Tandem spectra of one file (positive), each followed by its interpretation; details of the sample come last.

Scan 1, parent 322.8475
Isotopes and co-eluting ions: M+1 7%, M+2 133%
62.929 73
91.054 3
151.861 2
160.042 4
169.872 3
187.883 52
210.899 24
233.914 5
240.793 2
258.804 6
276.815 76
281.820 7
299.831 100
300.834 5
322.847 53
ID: Reads as inorganic or metal-containing ion. It comes off at 4.5 min. Collision energy 53.

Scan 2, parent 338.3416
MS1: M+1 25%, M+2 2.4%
57.070 21 C4H9+
67.054 17 C5H7+
69.070 46 C5H9+
71.086 20 C5H11+
81.070 24 C6H9+
83.086 39 C6H11+
85.101 11 C6H13+
95.086 21 C7H11+
97.101 39 C7H13+
100.076 12 C5H10NO+
109.101 15 C8H13+
111.117 17 C8H15+
121.101 13 C9H13+
135.117 15 C10H15+
149.132 12 C11H17+
303.305 20 C22H39+
321.315 30 C22H41O+
338.341 100 precursor
ID: C22H44NO+; most likely C22H43NO as [M+H]+. No structure assigned. Likely class: Fatty Acyls. It comes off at 4.5 min. Collision energy 53.

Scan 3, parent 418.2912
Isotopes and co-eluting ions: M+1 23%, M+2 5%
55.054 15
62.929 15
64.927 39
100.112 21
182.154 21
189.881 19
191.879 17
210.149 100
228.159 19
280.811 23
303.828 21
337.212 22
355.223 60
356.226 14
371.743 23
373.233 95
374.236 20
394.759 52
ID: Neutral losses: C2H7N to 373.233. Low-mass fragments fit 100.112 C6H14N+, 55.054 C4H7+. Ranked ion formulas (unconfirmed): C20H40N3O6+ (51% of fragment height). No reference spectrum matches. It comes off at 4.5 min. Collision energy 53.

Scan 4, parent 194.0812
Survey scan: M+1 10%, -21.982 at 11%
65.039 6 C5H5+
76.039 45 C2H6NO2+
89.060 3
91.054 100 C7H7+
92.058 10
ID: [M+H]+ of C10H11NO3; a weak lead is Phenylacetylglycine, O=C(O)CNC(=O)Cc1ccccc1 or something close to it. Likely class: Carboxylic acids and derivatives. It comes off at 4.6 min. Collision energy 53.
Ranked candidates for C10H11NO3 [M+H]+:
  Phenylacetylglycine, O=C(O)CNC(=O)Cc1ccccc1: 0.46
  not listed: 0.54

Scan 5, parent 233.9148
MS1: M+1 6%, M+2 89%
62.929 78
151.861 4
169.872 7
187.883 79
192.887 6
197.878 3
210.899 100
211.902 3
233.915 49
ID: Reads as inorganic or metal-containing ion. It comes off at 4.6 min. Collision energy 53.

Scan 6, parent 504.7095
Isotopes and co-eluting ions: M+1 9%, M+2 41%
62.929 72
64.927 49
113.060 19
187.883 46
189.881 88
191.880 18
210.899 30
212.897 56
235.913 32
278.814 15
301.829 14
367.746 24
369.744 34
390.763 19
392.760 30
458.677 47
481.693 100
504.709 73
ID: Reads as inorganic or metal-containing ion. It comes off at 4.6 min. Collision energy 53.

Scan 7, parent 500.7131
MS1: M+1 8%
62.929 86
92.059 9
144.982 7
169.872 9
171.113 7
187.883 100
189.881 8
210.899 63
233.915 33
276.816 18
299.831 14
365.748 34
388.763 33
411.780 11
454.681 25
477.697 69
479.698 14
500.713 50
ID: Reads as inorganic or metal-containing ion. It comes off at 4.6 min. Collision energy 53.

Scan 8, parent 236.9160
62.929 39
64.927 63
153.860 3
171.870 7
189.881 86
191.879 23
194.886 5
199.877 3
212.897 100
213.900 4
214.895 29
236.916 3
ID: Reads as inorganic or metal-containing ion. It comes off at 4.7 min. Collision energy 53.

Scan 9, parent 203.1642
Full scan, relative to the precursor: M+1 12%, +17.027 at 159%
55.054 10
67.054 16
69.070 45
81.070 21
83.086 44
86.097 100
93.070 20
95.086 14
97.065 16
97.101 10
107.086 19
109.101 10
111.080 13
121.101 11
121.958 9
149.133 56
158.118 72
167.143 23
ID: Neutral losses: 2 H2O to 167.143, 3 H2O to 149.133. Low-mass fragments fit 158.118 C8H16NO2+, 97.101 C7H13+, 83.086 C6H11+, 69.070 C5H9+, 55.054 C4H7+. Formula: undetermined. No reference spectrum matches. It comes off at 4.7 min. Collision energy 53.

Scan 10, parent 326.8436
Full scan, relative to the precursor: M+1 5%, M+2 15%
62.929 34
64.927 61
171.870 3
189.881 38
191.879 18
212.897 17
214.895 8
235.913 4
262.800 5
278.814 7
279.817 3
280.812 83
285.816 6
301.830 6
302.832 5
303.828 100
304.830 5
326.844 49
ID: Reads as inorganic or metal-containing ion. It comes off at 4.7 min. Collision energy 53.

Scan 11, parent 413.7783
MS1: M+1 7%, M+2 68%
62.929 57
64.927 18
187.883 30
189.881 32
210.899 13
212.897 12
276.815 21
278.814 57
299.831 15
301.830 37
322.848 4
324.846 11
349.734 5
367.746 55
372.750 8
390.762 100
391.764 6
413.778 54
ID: Reads as inorganic or metal-containing ion. It comes off at 4.7 min. Collision energy 53.

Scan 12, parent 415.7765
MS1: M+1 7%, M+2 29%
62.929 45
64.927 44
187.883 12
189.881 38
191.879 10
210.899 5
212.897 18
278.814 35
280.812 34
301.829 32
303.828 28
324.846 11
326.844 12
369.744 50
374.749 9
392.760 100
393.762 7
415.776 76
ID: Reads as inorganic or metal-containing ion. It comes off at 4.7 min. Collision energy 53.

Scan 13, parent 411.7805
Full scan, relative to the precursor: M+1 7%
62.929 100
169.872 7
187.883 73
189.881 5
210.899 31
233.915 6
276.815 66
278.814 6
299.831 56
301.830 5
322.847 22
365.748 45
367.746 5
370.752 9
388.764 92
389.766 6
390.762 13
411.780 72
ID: Reads as inorganic or metal-containing ion. It comes off at 4.7 min. Collision energy 53.

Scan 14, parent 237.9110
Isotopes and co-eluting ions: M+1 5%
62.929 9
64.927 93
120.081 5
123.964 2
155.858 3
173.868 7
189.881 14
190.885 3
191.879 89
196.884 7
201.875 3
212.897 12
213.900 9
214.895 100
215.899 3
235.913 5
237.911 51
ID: Reads as inorganic or metal-containing ion. It comes off at 4.7 min. Collision energy 53.

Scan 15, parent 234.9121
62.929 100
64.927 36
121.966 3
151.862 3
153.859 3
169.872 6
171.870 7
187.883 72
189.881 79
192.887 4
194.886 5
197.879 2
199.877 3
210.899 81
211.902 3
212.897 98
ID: Reads as inorganic or metal-containing ion. The spectrum may be mixed. It comes off at 4.7 min. Collision energy 53.

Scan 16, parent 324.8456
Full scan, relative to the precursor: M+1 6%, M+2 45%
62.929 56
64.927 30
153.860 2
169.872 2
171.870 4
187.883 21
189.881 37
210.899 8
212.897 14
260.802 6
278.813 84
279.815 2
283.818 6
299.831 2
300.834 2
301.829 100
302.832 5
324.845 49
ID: Reads as inorganic or metal-containing ion. It comes off at 4.7 min. Collision energy 53.

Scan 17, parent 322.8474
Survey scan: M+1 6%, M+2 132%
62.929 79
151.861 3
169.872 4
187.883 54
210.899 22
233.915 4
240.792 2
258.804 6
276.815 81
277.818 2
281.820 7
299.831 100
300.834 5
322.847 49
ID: Reads as inorganic or metal-containing ion. It comes off at 4.7 min. Collision energy 53.

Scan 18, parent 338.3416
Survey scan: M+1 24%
57.070 22 C4H9+
67.054 18 C5H7+
69.070 49 C5H9+
71.086 18 C5H11+
81.070 27 C6H9+
83.086 46 C6H11+
95.086 22 C7H11+
97.065 12 C6H9O+
97.101 38 C7H13+
100.076 12 C5H10NO+
109.101 13 C8H13+
111.117 15 C8H15+
114.091 13 C6H12NO+
121.101 13 C9H13+
135.117 14 C10H15+
303.305 21 C22H39+
321.315 34 C22H41O+
338.341 100 precursor
ID: C22H44NO+; most likely C22H43NO as [M+H]+. No structure assigned. Likely class: Fatty Acyls. It comes off at 4.7 min. Collision energy 53.

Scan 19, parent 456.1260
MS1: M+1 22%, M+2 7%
70.065 12 C4H8N+
85.029 12 C4H5O2+
87.026 9 C4H7S+
91.054 36 C7H7+
92.058 5
114.037 25 C5H8NS+
116.071 4
120.081 8 C8H10N+
122.027 16 C3H8NO2S+
148.076 4
160.043 100 C6H10NO2S+
161.048 6
176.071 35 C10H10NO2+
217.064 14
220.043 8 C11H10NO2S+
279.079 5 C13H15N2O3S+
297.090 6 C13H17N2O4S+
335.106 7 C16H19N2O4S+
ID: C19H26N3O6S2+; most likely C19H25N3O6S2 as [M+H]+. No structure assigned. Likely class: Carboxylic acids and derivatives. It comes off at 4.8 min. Collision energy 53.
Ranked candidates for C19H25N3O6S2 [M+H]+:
  benzylpenicilloyl-cysteine, CC1(C)SC(C(NC(=O)Cc2ccccc2)C(=O)NC(CS)C(=O)O)NC1C(=O)O: 0.47
  not listed: 0.53

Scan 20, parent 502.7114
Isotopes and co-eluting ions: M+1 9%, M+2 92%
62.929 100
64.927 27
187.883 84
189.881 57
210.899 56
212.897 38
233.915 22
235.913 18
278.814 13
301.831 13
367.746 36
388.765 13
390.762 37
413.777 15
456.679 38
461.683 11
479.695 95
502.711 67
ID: Reads as inorganic or metal-containing ion. It comes off at 4.8 min. Collision energy 53.

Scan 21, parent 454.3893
55.054 9 C4H7+
60.081 13 C3H10N+
70.065 14 C4H8N+
85.029 100 C4H5O2+
87.026 9
91.054 33 C7H7+
100.112 39 C6H14N+
114.037 22
122.027 12
160.043 89
176.071 32
182.154 9 C11H20NO+
209.165 20
210.149 24 C12H20NO2+
217.064 14
335.106 9
435.332 14
454.389 54 precursor
ID: Best ion formula, uncertain: C27H52NO4+. The call may need more than this one scan. The spectrum may be mixed. It comes off at 4.8 min. Collision energy 53.

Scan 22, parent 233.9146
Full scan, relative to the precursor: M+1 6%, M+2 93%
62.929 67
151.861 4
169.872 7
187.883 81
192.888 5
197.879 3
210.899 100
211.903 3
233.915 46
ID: Reads as inorganic or metal-containing ion. It comes off at 4.8 min. Collision energy 53.

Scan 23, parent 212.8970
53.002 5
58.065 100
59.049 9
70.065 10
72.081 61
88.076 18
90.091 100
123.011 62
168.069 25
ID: Formula: undetermined. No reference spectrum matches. The spectrum may be mixed. It comes off at 4.8 min. Collision energy 53.

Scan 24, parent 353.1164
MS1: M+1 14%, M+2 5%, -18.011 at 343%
58.995 5 C2H3S+
62.929 3
70.065 7 C4H8N+
87.026 10 C4H7S+
91.054 35 C7H7+
100.039 4
114.037 23 C5H8NS+
128.053 17 C6H10NS+
136.076 4
160.043 100 C6H10NO2S+
161.046 8
174.058 21 C7H12NO2S+
176.071 54 C10H10NO2+
177.074 7
189.069 3
217.064 4
309.126 16 C15H21N2O3S+
335.105 5 C16H19N2O4S+
ID: Best ion formula, uncertain: C16H21N2O5S+. It comes off at 4.8 min. Collision energy 53.
Ranked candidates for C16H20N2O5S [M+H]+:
  Benzylpenicilloic acid, CC1(C)SC(C(NC(=O)Cc2ccccc2)C(=O)O)NC1C(=O)O: 0.31
  CC1(C)C(C(=O)O)N2C(=O)C(NC(=O)Cc3ccccc3)C2[SH]1O: 0.18
  not listed: 0.51

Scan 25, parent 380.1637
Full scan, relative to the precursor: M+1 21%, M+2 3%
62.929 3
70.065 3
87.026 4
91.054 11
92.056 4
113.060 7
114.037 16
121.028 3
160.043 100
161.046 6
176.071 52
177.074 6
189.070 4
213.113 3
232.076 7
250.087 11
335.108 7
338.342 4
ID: Ranked ion formulas (unconfirmed): C18H26N3O4S+ (82% of fragment height). If right, neutral C18H25N3O4S, [M+H]+. Under C18H26N3O4S+: main product ions: 176.071 C10H10NO2+, 160.043 C6H10NO2S+, 114.037 C5H8NS+, 113.060 C6H9O2+, 91.054 C7H7+, 87.026 C4H7S+. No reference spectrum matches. It comes off at 4.8 min. Collision energy 53.

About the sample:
MS platform: Thermo Q Exactive Orbitrap
Study design: Ovarian cancer cell lines OVCAR-5 and CaOV3 and their carboplatin-resistant derivatives were compared by untargeted metabolomics to find features of chemoresistance. Media-only controls, extraction blanks and pooled QCs were also run.
Run type: pooled QC
Method: MS/MS positive mode
Run details: material: Cultured cells; chromatography: HILIC; SeQuant ZIC-pHILIC (150 x 4.2 mm, 5 um)
Study: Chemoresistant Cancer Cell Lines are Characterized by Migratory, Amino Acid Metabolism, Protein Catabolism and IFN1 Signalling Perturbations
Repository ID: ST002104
